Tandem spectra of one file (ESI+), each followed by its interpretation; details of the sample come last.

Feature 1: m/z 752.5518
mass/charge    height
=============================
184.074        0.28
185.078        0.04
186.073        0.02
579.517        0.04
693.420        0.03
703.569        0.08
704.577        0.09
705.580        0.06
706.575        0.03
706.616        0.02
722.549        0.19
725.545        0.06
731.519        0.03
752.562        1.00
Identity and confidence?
Formula candidates: C41H80NNaO7P+, score 0.13. Mass differences fit HCN to 725.545. Retention time: 5.8 min.

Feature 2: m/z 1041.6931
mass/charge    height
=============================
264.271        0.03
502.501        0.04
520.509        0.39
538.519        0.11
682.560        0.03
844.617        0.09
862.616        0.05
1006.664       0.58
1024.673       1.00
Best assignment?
Ion C52H101N2O18+, likely [M+NH4]+ of C52H97NO18; structure open. Class: Sphingolipids. Retention time: 5.7 min.
Possible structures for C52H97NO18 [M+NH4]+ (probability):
CCCCCCCCCCCCCC=CC(O)C(COC1OC(CO)C(OC2OC(CO)C(OC3OC(CO)C(O)C(O)C3O)C(O)C2O)C(O)C1O)NC(=O)CCCCCCCCCCCCCCC 30%
iGb3Cer d18:0/16:1, CCCCCCCCCC=CCCCCC(=O)NC(COC1OC(CO)C(OC2OC(CO)C(O)C(OC3OC(CO)C(O)C(O)C3O)C2O)C(O)C1O)C(O)CCCCCCCCCCCCCCC 9%
CCCCCCCCCCCCCC=CC(O)C(COC1OC(COC2OC(COC3OC(CO)C(O)C(O)C3O)C(O)C(O)C2O)C(O)C(O)C1O)NC(=O)CCCCCCCCCCCCCCC 6%
CCCCCCCCCCC=CCCCCCCCCCCCC(=O)NC(COC1OC(CO)C(OC2OC(CO)C(OC3OC(CO)C(O)C(O)C3O)C(O)C2O)C(O)C1O)C(O)CCCCCCC 3%
other 52%

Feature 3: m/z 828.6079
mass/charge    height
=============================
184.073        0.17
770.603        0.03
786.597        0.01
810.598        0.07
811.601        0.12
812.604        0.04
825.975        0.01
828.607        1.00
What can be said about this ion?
A weak lead: PC 38:3;O, C46H86NO9P, [M+H]+. Retention time: 6.8 min.

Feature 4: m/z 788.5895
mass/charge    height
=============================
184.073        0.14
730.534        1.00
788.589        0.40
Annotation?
Ion formula probably C42H83N3O8P+. Retention time: 5.7 min.
Possible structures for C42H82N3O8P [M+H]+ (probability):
CCCCCCCCCCCCCCCC(=O)OCC(COP(=O)([O-])OCC[N+](C)(C)C)OC(=O)CCCCCCCCCCCCC1(CCCC)N=N1 14%
CCCCCCCCCCCCCCCCCC(=O)OCC(COP(=O)([O-])OCC[N+](C)(C)C)OC(=O)CCCCCCCCCCC1(CCCC)N=N1 5%
CCCCCCCCCCCCCCCCCC(=O)OCC(COP(=O)([O-])OCC[N+](C)(C)C)OC(=O)CCCCC1(CCCCCCCCCC)N=N1 3%
other 78%

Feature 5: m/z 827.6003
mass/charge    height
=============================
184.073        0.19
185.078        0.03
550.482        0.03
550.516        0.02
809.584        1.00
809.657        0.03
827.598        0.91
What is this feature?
Ion formula probably C46H85NO9P+. What was isolated is the M+1 isotope of that ion. Retention time: 5.2 min.

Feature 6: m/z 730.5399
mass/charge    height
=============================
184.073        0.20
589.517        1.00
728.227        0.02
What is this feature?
Ion formula probably C40H77NO8P+. Retention time: 6.7 min.

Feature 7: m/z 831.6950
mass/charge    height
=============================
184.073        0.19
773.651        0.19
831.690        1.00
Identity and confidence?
Ion formula probably C47H96N2O7P+. This ion alone may not settle the call. Retention time: 7.5 min.

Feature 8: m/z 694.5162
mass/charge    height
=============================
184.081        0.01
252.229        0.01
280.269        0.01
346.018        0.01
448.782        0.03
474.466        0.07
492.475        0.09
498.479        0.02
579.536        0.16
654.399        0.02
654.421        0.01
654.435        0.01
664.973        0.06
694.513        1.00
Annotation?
Formula candidates: C40H73NO6P+, score 0.39. Retention time: 5.1 min.

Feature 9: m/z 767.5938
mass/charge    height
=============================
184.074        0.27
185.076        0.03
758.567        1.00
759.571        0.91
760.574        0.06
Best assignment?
Ion formula probably C45H84O7P+. This ion alone may not settle the call. Much of the strong signal is not assigned to this ion. Retention time: 6.3 min.

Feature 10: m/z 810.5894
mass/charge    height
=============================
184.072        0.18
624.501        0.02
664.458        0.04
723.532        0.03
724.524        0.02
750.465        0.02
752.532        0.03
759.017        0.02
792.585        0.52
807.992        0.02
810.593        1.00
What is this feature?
Ion formula probably C46H83NO8P+. What was isolated is the M+2 isotope of that ion. Retention time: 5.3 min.

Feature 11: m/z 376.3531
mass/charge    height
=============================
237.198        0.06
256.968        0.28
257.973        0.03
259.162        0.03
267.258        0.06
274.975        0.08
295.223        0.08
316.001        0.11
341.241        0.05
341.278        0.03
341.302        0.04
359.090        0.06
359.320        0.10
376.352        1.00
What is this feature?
Unassigned. Retention time: 5.1 min.

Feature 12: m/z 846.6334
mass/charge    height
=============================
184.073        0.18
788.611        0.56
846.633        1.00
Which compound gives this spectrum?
Ion C50H89NO7P+, likely [M+H]+ of C50H88NO7P; structure open. Retention time: 7.4 min.

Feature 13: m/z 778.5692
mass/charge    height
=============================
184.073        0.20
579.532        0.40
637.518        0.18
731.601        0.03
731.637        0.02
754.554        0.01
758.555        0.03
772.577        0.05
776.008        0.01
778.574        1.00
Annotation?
Ion formula probably C45H81NO7P+. Retention time: 6.4 min.

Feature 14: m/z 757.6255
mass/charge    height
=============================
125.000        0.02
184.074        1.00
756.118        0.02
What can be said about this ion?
Ion C43H86N2O6P+, likely [M+H]+ of C43H85N2O6P; structure open. Class: Sphingolipids. Retention time: 6.4 min.

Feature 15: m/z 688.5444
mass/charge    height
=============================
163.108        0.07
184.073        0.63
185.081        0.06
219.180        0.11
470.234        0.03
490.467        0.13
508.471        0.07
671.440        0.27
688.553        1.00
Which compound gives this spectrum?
A weak lead: SM 33:2;O2, C38H75N2O6P, [M+H]+. What was isolated is the M+1 isotope of that ion. Retention time: 5.3 min.

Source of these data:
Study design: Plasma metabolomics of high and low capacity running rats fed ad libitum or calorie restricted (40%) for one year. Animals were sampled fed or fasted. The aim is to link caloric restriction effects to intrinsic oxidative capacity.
Method: reversed phase LC-QTOF
Run type: pooled QC
Dataset: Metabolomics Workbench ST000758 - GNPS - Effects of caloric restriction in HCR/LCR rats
